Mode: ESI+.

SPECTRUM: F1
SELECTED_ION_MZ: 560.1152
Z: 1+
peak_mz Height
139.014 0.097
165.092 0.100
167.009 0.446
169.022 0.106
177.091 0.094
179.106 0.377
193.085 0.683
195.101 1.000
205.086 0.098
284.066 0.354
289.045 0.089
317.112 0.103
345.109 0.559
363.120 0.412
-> Fragments with one fitting formula: 139.014 C5H3N2O3+. Formula candidates: C25H26N3O8S2+ (score 0.15, explains 100%). RT 477 s.

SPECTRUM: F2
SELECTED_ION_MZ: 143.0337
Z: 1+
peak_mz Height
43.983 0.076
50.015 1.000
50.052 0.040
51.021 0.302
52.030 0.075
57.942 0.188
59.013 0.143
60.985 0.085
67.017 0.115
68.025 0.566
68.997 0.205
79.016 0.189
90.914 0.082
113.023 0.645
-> Likely formula C6H6O4 ([M+H]+, ion C6H7O4+). RT 478 s.
Candidates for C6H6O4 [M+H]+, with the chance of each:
- 0.08 5-(hydroxymethoxy)furan-2-carbaldehyde, O=Cc1ccc(OCO)o1
- 0.04 O=c1cc(O)oc(CO)c1
- 0.04 5-hydroxymethyl-2-furancarboxylic acid, O=C(O)c1ccc(CO)o1
- 0.84 none of these
Annotated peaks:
- 50.015 = C4H2+•
- 59.013 = C2H3O2+
- 67.017 = C4H3O+
- 68.997 = C3HO2+
- 113.023 = C5H5O3+

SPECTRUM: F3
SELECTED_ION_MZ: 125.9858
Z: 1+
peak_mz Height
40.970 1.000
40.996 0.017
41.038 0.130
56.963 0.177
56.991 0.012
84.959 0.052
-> Likely inorganic or metal-containing ion. RT 477 s.

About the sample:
Species: Aspergillus section Flavi
Mass spectrometer: Agilent Quadrupole Time-of-Flight LC/MS
Study design: Twenty-eight Aspergillus section Flavi species, one representative strain each, were grown on CYA agar and extracted to compare their secondary metabolite profiles. LC-MS/MS with molecular networking and in-house dereplication was used to map chemodiversity against taxonomy.
Time: 7 days
Material: agar culture plugs
Extract: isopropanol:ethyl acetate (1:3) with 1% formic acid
Medium: Czapek yeast agar (CYA)
Title: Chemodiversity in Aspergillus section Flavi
